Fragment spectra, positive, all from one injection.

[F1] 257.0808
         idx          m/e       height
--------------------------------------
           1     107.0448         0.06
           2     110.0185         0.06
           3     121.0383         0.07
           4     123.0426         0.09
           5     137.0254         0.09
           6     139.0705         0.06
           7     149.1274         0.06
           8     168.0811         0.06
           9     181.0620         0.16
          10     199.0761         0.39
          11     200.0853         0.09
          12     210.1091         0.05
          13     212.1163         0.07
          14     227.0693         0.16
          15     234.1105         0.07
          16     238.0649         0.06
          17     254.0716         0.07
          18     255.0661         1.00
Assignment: Best ion formula, uncertain: C15H13O4+. Eluted at 3.9 min.

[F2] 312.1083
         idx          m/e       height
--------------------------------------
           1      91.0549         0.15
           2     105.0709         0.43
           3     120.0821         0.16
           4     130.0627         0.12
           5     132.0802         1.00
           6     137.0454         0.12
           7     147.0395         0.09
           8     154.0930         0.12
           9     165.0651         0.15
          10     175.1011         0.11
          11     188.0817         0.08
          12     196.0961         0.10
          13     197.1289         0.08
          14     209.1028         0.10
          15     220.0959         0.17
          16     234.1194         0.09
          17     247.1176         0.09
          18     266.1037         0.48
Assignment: Best ion formula, uncertain: C14H18NO7+. A better scan would help confirm this. Eluted at 0.6 min.
Peak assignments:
  91.0549: C7H7+
  132.0802: C9H10N+
  137.0454: C4H9O5+
  196.0961: C10H14NO3+
  220.0959: C12H14NO3+ (loss of C2H4O4)

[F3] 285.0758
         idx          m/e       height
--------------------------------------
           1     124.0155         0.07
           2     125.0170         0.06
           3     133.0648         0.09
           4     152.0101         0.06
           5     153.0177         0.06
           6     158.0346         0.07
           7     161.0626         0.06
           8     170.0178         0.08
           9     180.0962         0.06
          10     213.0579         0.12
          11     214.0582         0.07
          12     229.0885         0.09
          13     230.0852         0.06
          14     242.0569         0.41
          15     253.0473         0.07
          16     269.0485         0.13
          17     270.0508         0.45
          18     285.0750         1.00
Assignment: Ion formula C16H13O5+; adduct and structure open. Eluted at 5.3 min.

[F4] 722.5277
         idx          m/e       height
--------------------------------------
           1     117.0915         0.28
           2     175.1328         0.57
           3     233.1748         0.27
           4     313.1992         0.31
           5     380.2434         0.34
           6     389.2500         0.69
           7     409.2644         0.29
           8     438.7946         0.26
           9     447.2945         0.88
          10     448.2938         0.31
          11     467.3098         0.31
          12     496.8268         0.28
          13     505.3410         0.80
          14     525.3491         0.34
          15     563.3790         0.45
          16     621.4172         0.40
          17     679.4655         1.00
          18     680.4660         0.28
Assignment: By mass alone: 117.0915 C6H13O2+. Eluted at 10.9 min.

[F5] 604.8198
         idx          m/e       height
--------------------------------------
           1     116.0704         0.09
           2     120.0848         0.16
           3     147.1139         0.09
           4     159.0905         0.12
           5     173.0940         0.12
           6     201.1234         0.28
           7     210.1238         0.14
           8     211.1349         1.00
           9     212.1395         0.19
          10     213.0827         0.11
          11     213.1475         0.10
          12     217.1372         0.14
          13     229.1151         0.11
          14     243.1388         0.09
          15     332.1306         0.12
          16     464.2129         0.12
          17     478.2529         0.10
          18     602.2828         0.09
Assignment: By mass alone: 116.0704 C5H10NO2+. Eluted at 3.6 min.

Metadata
Organism: Mus musculus
MS platform: impact
Material: caecum tissue
Extract: methanol-water (1:1)
Health: healthy
Method: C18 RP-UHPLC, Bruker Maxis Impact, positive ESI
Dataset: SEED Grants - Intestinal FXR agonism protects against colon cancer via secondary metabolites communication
Keywords: SEED Grants, Mouse, GNPS, Metabolomics
